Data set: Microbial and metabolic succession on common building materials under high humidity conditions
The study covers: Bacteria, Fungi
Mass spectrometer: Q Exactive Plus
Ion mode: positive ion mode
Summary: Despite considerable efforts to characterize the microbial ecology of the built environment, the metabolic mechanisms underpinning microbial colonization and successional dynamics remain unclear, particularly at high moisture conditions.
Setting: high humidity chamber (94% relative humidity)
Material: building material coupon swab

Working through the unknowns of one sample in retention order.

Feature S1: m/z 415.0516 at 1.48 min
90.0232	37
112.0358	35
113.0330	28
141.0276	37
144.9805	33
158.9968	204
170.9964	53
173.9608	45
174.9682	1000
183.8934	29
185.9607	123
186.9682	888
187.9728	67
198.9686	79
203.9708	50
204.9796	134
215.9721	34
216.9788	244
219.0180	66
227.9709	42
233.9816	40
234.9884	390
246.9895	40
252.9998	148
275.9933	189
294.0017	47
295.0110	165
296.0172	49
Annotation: Reads as inorganic or metal-containing ion.

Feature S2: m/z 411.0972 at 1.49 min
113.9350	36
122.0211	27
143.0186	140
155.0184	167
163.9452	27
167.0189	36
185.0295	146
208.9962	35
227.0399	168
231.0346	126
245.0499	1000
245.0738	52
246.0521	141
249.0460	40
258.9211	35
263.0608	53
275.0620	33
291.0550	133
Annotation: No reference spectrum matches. Formula candidates: C19H20N2NaO5S+ 0.13. Losses from the precursor: C6H12O6 to 231.0346.

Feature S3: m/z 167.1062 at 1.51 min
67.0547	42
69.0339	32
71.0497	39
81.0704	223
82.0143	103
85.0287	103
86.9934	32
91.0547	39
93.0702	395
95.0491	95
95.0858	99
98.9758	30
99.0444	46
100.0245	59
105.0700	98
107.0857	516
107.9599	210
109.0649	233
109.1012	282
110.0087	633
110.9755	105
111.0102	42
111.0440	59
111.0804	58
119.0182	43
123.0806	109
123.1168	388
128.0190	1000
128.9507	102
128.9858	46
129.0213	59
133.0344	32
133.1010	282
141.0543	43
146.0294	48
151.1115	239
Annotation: Composition C10H15O2+; not identified further.

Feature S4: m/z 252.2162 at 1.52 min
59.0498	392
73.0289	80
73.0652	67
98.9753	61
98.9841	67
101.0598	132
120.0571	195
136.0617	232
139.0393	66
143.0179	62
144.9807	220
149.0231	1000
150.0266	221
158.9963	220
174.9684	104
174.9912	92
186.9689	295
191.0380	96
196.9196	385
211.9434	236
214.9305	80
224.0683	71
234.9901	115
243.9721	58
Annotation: Ion formula probably C12H30NO4+. The call may need more than this one scan. Some main peaks are unassigned, so the spectrum may be mixed.

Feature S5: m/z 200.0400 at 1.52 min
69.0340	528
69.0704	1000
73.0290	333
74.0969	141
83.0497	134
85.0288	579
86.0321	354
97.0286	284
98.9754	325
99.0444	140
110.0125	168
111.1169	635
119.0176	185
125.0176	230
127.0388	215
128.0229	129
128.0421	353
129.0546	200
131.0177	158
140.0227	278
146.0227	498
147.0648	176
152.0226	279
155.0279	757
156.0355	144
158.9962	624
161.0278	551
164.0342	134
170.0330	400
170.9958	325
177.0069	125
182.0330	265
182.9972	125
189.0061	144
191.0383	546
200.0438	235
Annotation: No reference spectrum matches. Formula: undetermined. Low-mass fragments fit 83.0497 C5H7O+, 73.0290 C3H5O2+, 69.0704 C5H9+, 69.0340 C4H5O+.

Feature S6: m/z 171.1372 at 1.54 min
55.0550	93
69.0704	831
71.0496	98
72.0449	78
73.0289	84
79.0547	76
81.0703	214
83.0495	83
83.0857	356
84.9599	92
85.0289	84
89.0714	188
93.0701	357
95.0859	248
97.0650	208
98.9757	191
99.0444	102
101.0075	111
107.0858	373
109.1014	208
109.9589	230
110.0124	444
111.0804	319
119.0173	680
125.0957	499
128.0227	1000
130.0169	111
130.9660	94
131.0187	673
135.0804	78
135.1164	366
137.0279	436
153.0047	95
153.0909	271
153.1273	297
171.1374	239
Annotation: Likely formula C10H18O2 ([M+H]+, ion C10H19O2+).
Annotated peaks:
  m/z 55.0550 C4H7+
  m/z 69.0704 C5H9+
  m/z 71.0496 C4H7O+
  m/z 73.0289 C3H5O2+ (loss of C7H14)
  m/z 79.0547 C6H7+ (loss of C4H12O2)
  m/z 81.0703 C6H9+ (loss of C4H10O2)
  m/z 83.0495 C5H7O+ (loss of C5H12O)
  m/z 83.0857 C6H11+ (loss of C4H8O2)
  m/z 85.0289 C4H5O2+ (loss of C6H14)
  m/z 93.0701 C7H9+ (loss of C3H10O2)
  m/z 95.0859 C7H11+ (loss of C3H8O2)
  m/z 97.0650 C6H9O+ (loss of C4H10O)
  m/z 99.0444 C5H7O2+ (loss of C5H12)
  m/z 107.0858 C8H11+ (loss of C2H8O2)
  m/z 109.1014 C8H13+ (loss of C2H6O2)
  m/z 111.0804 C7H11O+ (loss of C3H8O)
  m/z 125.0957 C8H13O+ (loss of C2H6O)
  m/z 135.1164 C10H15+ (loss of 2 H2O)
  m/z 153.1273 C10H17O+ (loss of H2O)
  m/z 171.1374 precursor

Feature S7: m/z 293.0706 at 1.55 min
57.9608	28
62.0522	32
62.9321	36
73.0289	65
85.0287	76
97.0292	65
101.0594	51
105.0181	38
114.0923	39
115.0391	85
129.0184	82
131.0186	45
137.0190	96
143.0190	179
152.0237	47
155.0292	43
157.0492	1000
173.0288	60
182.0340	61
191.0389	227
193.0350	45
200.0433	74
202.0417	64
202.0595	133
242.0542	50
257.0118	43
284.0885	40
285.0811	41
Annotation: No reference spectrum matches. Formula: undetermined. Low-mass fragments fit 115.0391 C5H7O3+, 97.0292 C5H5O2+, 85.0287 C4H5O2+, 73.0289 C3H5O2+.

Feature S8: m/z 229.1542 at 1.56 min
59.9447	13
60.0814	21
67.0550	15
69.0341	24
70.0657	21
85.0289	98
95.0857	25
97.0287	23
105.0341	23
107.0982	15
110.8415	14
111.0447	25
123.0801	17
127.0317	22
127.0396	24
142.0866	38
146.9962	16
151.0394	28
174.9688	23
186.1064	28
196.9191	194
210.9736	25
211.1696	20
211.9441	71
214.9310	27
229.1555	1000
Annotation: Composition C11H21N2O3+; not identified further. This scan alone may not settle the call.
